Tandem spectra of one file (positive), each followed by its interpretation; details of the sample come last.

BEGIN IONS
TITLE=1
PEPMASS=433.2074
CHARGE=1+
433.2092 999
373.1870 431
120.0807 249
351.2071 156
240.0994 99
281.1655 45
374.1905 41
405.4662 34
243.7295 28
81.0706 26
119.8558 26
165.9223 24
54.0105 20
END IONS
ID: Tentative composition C24H30N2NaO4+. Retention time: 8.8 min.
Assigned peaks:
- 81.0706 C6H9+
- 120.0807 C8H10N+
- 240.0994 C13H15NNaO2+
- 281.1655 C18H21N2O+
- 351.2071 C22H27N2O2+ (C2H3NaO2 lost)
- 373.1870 C22H26N2NaO2+ (C2H4O2 lost)
- 433.2092 C24H30N2NaO4+ (precursor)

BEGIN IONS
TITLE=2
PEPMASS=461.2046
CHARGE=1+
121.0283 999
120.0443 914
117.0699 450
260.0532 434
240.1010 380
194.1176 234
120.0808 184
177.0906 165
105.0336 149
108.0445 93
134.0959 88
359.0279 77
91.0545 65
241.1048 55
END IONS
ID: Likely formula C27H28N2O5 ([M+H]+, ion C27H29N2O5+). Class: Carboxylic acids and derivatives. Retention time: 8.7 min.
Candidates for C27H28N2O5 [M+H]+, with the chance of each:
- CC(=O)OCC(Cc1ccccc1)NC(=O)C(Cc1ccccc1)NC(=O)c1ccc(O)cc1 (in silico), p=0.12
- something else, p=0.88
Assigned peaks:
- 91.0545 C7H7+
- 105.0336 C7H5O+
- 108.0445 C6H6NO+
- 117.0699 C9H9+
- 120.0443 C7H6NO+
- 120.0808 C8H10N+
- 121.0283 C7H5O2+
- 134.0959 C9H12N+
- 177.0906 C11H13O2+
- 194.1176 C11H16NO2+
- 240.1010 C15H14NO2+

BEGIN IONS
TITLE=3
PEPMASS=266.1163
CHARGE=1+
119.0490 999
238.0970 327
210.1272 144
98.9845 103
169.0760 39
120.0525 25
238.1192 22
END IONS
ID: Tentative composition C17H16NO2+. Retention time: 9.2 min.
Assigned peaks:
- 119.0490 C8H7O+
- 210.1272 C15H16N+ (C2O2 lost)

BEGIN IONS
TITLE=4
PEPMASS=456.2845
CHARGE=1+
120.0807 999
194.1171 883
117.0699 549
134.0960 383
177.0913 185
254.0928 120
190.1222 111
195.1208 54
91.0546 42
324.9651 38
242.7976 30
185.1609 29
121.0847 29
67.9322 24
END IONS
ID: Fragments with one fitting formula: 134.0960 C9H12N+, 120.0807 C8H10N+, 117.0699 C9H9+. Commonly read as 120.0807 (phenylalanine immonium), though other structures fit. Formula candidates: C26H38N3O4+ (score 0.23, explains 83%). Retention time: 8.8 min.

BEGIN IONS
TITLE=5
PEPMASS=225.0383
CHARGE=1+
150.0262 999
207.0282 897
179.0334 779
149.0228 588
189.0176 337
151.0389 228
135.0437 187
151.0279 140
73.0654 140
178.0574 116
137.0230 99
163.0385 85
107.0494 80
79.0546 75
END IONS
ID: Likely formula C10H8O6 ([M+H]+, ion C10H9O6+). Retention time: 8.1 min.
Assigned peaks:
- 79.0546 C6H7+
- 107.0494 C7H7O+
- 135.0437 C8H7O2+ (C2H2O4 lost)
- 137.0230 C7H5O3+ (C3H4O3 lost)
- 149.0228 C8H5O3+ (C2H4O3 lost)
- 151.0389 C8H7O3+ (C2H2O3 lost)
- 163.0385 C9H7O3+ (CH2O3 lost)
- 179.0334 C9H7O4+ (CH2O2 lost)
- 207.0282 C10H7O5+ (H2O lost)

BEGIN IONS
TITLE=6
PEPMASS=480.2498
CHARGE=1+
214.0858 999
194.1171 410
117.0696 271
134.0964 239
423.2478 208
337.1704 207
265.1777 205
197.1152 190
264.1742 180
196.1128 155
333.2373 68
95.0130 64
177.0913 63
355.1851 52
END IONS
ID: Fragments with one fitting formula: 134.0964 C9H12N+, 117.0696 C9H9+, 95.0130 C5H3O2+. Retention time: 8.9 min.

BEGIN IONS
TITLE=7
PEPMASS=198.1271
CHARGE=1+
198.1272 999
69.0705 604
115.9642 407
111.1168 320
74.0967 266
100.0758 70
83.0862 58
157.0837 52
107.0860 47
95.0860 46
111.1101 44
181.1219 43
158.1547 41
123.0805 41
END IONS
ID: Fragments with one fitting formula: 107.0860 C8H11+, 95.0860 C7H11+, 83.0862 C6H11+, 74.0967 C4H12N+, 69.0705 C5H9+. Retention time: 9.8 min.

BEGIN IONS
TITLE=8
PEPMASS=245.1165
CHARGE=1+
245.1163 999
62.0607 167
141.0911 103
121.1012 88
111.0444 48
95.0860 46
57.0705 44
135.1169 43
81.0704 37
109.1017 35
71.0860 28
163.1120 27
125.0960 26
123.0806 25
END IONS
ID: Tentative composition C15H17O3+. Retention time: 8.1 min.
Assigned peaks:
- 57.0705 C4H9+
- 71.0860 C5H11+
- 81.0704 C6H9+
- 95.0860 C7H11+
- 109.1017 C8H13+
- 111.0444 C6H7O2+
- 121.1012 C9H13+
- 123.0806 C8H11O+
- 125.0960 C8H13O+
- 141.0911 C8H13O2+
- 163.1120 C11H15O+ (C4H2O2 lost)
- 245.1163 C15H17O3+ (precursor)

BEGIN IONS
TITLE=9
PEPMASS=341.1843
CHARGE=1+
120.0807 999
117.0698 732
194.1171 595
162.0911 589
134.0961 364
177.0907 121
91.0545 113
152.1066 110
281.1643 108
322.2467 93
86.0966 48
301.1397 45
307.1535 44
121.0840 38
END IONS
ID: Likely formula C20H24N2O3 ([M+H]+, ion C20H25N2O3+). Retention time: 7.6 min.
Candidates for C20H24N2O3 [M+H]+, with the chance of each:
- CC(=O)OCC(Cc1ccccc1)NC(=O)C(N)Cc1ccccc1, p=0.44
- N-acetyl-l-phenylalanyl-l-phenylalaninol, CC(=O)NC(Cc1ccccc1)C(=O)NC(CO)Cc1ccccc1, p=0.04
- something else, p=0.52
Assigned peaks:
- 86.0966 C5H12N+
- 91.0545 C7H7+
- 117.0698 C9H9+
- 120.0807 C8H10N+
- 134.0961 C9H12N+
- 152.1066 C9H14NO+
- 162.0911 C10H12NO+
- 177.0907 C11H13O2+
- 194.1171 C11H16NO2+
- 281.1643 C18H21N2O+ (C2H4O2 lost)

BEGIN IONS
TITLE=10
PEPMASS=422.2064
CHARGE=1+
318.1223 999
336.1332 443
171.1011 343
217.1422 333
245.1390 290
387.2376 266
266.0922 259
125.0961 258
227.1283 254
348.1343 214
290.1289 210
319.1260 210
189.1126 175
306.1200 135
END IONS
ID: Likely formula C24H27N3O4 ([M+H]+, ion C24H28N3O4+). Retention time: 8.4 min.
Assigned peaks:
- 125.0961 C8H13O+
- 171.1011 C9H15O3+
- 189.1126 C9H17O4+
- 227.1283 C12H19O4+
- 266.0922 C15H12N3O2+
- 290.1289 C18H16N3O+
- 318.1223 C19H16N3O2+
- 336.1332 C19H18N3O3+ (C5H10O lost)
- 348.1343 C20H18N3O3+ (C4H10O lost)

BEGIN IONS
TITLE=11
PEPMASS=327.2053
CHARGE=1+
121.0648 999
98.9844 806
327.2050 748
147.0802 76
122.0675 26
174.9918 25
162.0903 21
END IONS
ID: Tentative composition C20H27N2O2+. Retention time: 7.6 min.
Candidates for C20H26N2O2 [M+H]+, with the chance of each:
- COc1ccc(CC2CNC(Cc3ccc(OC)cc3)CN2)cc1 (in silico), p=0.16
- something else, p=0.84
Assigned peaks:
- 121.0648 C8H9O+
- 147.0802 C10H11O+
- 327.2050 C20H27N2O2+ (precursor)

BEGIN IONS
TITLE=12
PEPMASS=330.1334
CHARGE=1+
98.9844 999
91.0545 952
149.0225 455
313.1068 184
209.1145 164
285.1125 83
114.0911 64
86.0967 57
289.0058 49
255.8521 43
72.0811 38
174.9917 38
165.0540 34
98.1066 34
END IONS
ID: Tentative composition C18H20NO5+. This ion alone may not settle the call. Retention time: 7.3 min.
Assigned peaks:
- 86.0967 C5H12N+
- 91.0545 C7H7+
- 114.0911 C6H12NO+
- 149.0225 C8H5O3+
- 285.1125 C17H17O4+ (CH3NO lost)
- 313.1068 C18H17O5+ (NH3 lost)

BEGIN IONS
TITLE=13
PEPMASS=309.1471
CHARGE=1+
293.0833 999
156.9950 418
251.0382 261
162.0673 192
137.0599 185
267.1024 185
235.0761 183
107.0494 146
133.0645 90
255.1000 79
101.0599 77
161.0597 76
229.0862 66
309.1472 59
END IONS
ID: Tentative composition C20H21O3+. This scan alone may not settle the call. Some main peaks are unassigned, so the spectrum may be mixed. Retention time: 9.0 min.

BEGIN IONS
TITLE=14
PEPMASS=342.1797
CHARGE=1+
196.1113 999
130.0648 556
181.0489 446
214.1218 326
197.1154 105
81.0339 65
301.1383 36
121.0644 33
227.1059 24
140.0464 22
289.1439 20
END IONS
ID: Formula candidates: C19H24N3O3+ (score 0.71, explains 80%). If right, neutral C19H23N3O3, [M+H]+. Under C19H24N3O3+: fragment formulas: 214.1218 C14H16NO+, 196.1113 C14H14N+, 130.0648 C9H8N+, 81.0339 C5H5O+. Retention time: 7.9 min.

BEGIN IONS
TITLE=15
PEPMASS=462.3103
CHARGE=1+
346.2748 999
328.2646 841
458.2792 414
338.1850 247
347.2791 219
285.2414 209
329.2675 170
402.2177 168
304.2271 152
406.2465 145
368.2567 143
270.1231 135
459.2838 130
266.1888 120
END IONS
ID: Likely echinulin, C=CC(C)(C)c1[nH]c2c(CC=C(C)C)cc(CC=C(C)C)cc2c1CC1N=C(O)C(C)N=C1O (C29H39N3O2, [M+H]+). Class: Carboxylic acids and derivatives. This scan alone may not settle the call. Retention time: 10.5 min.
Candidates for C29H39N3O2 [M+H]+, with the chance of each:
- echinulin, C=CC(C)(C)c1[nH]c2c(CC=C(C)C)cc(CC=C(C)C)cc2c1CC1N=C(O)C(C)N=C1O, p=0.76
- C=CC(C)(C)c1[nH]c2cc(CC=C(C)C)c(CC=C(C)C)cc2c1CC1NC(=O)C(C)NC1=O, p=0.03
- something else, p=0.21
Assigned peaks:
- 266.1888 C19H24N+
- 270.1231 C15H16N3O2+
- 304.2271 C19H30NO2+
- 328.2646 C22H34NO+
- 338.1850 C20H24N3O2+
- 346.2748 C22H36NO2+
- 368.2567 C24H34NO2+ (C5H6N2 lost)
- 406.2465 C25H32N3O2+ (C4H8 lost)

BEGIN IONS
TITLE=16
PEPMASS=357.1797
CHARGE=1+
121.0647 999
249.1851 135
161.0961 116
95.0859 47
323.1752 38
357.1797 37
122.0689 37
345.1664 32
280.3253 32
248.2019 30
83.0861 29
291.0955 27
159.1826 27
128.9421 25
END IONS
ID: Tentative composition C20H25N2O4+. Retention time: 10.1 min.
Assigned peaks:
- 95.0859 C7H11+
- 121.0647 C8H9O+
- 161.0961 C11H13O+
- 357.1797 C20H25N2O4+ (precursor)

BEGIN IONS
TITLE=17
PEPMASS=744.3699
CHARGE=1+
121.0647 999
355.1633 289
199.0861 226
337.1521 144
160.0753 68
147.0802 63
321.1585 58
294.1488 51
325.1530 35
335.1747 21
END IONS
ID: Tentative composition C44H50N5O6+. Retention time: 9.7 min.
Assigned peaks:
- 121.0647 C8H9O+
- 147.0802 C10H11O+
- 160.0753 C10H10NO+
- 199.0861 C12H11N2O+
- 294.1488 C19H20NO2+
- 321.1585 C20H21N2O2+

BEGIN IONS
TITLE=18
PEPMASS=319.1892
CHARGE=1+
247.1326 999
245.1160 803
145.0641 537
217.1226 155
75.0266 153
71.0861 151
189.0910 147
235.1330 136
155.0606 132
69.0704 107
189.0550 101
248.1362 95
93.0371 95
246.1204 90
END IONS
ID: Likely formula C19H26O4 ([M+H]+, ion C19H27O4+). Retention time: 10.2 min.
Assigned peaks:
- 69.0704 C5H9+
- 71.0861 C5H11+
- 145.0641 C10H9O+
- 189.0550 C11H9O3+
- 189.0910 C12H13O2+
- 217.1226 C14H17O2+
- 235.1330 C14H19O3+ (C5H8O lost)
- 245.1160 C15H17O3+ (C4H10O lost)
- 247.1326 C15H19O3+ (C4H8O lost)

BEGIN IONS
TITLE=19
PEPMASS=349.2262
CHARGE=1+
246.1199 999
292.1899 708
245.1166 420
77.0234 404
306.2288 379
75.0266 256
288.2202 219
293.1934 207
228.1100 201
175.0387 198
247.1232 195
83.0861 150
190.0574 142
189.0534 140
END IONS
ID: Fragments with one fitting formula: 83.0861 C6H11+, 77.0234 C2H5O3+. Retention time: 9.6 min.

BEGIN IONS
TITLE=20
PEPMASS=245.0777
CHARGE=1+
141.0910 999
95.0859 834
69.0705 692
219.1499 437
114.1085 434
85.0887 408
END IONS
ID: Likely formula C12H14O4 ([M+Na]+, ion C12H14NaO4+). Retention time: 9.2 min.
Candidates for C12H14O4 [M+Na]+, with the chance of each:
- dimecrotic acid, COc1ccc(C(C)=CC(=O)O)c(OC)c1, p=0.44
- 4-(4-ethoxyphenyl)-4-oxobutanoic acid, CCOc1ccc(C(=O)CCC(=O)O)cc1, p=0.05
- something else, p=0.51
Assigned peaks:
- 69.0705 C5H9+
- 95.0859 C7H11+
- 141.0910 C8H13O2+

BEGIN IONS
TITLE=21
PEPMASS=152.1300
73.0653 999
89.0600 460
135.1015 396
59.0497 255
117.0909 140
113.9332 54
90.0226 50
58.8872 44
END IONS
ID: Unassigned. Retention time: 11.4 min.

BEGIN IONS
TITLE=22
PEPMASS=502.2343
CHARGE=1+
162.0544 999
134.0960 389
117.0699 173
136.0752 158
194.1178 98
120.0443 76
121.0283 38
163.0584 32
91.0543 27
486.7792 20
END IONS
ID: Fragments with one fitting formula: 134.0960 C9H12N+, 117.0699 C9H9+. Retention time: 8.7 min.

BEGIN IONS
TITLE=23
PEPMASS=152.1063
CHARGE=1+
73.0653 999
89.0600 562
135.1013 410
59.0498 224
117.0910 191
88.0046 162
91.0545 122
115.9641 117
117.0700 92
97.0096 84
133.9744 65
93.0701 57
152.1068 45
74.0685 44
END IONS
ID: Composition C9H14NO+; not identified further. Some main peaks are unassigned, so the spectrum may be mixed. Retention time: 8.7 min.

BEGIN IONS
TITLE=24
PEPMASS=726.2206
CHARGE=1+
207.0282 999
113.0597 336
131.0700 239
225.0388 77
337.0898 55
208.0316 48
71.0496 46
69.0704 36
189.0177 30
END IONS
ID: Tentative composition C32H40NO18+. Retention time: 8.1 min.
Assigned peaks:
- 71.0496 C4H7O+
- 113.0597 C6H9O2+
- 131.0700 C6H11O3+
- 207.0282 C10H7O5+
- 225.0388 C10H9O6+
- 337.0898 C16H17O8+

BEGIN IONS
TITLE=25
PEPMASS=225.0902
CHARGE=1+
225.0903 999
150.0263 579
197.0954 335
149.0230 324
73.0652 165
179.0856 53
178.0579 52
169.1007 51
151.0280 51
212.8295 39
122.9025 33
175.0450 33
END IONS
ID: Composition C15H13O2+; not identified further. This ion alone may not settle the call. Retention time: 10.8 min.

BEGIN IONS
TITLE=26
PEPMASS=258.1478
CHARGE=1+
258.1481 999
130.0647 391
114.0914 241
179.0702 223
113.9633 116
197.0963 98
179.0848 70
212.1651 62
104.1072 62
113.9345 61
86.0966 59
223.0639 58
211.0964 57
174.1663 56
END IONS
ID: Tentative composition C16H20NO2+. Retention time: 7.5 min.
Assigned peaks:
- 86.0966 C5H12N+
- 104.1072 C5H14NO+
- 114.0914 C6H12NO+
- 130.0647 C9H8N+
- 179.0848 C14H11+ (C2H9NO2 lost)
- 197.0963 C14H13O+ (C2H7NO lost)
- 258.1481 C16H20NO2+ (precursor)

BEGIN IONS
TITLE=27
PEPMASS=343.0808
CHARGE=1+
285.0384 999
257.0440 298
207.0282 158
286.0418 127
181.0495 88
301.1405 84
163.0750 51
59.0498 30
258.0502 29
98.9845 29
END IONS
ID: Likely formula C18H14O7 ([M+H]+, ion C18H15O7+). Retention time: 8.2 min.
Assigned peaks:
- 163.0750 C10H11O2+
- 181.0495 C9H9O4+
- 207.0282 C10H7O5+
- 257.0440 C14H9O5+ (C4H6O2 lost)
- 285.0384 C15H9O6+ (C3H6O lost)

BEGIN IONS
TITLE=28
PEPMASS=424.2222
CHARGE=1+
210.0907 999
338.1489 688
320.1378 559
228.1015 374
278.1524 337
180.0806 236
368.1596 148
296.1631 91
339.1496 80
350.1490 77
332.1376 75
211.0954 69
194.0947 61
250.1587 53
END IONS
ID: Tentative composition C24H30N3O4+. Retention time: 8.2 min.
Assigned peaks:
- 180.0806 C13H10N+
- 210.0907 C14H12NO+
- 228.1015 C14H14NO2+
- 250.1587 C18H20N+
- 278.1524 C19H20NO+
- 296.1631 C19H22NO2+
- 320.1378 C19H18N3O2+
- 338.1489 C19H20N3O3+ (C5H10O lost)
- 350.1490 C20H20N3O3+ (C4H10O lost)
- 368.1596 C20H22N3O4+ (C4H8 lost)

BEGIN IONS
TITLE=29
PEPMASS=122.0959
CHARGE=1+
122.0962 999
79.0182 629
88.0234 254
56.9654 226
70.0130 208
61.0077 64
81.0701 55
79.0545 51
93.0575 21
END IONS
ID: Composition C8H12N+; not identified further. This scan alone may not settle the call. Some main peaks are unassigned, so the spectrum may be mixed. Retention time: 9.3 min.

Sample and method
Listed for the study as a whole: Bacteria, Fungi
Instrument: Q Exactive Plus
Setting: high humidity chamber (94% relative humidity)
Material: building material coupon swab
Dataset: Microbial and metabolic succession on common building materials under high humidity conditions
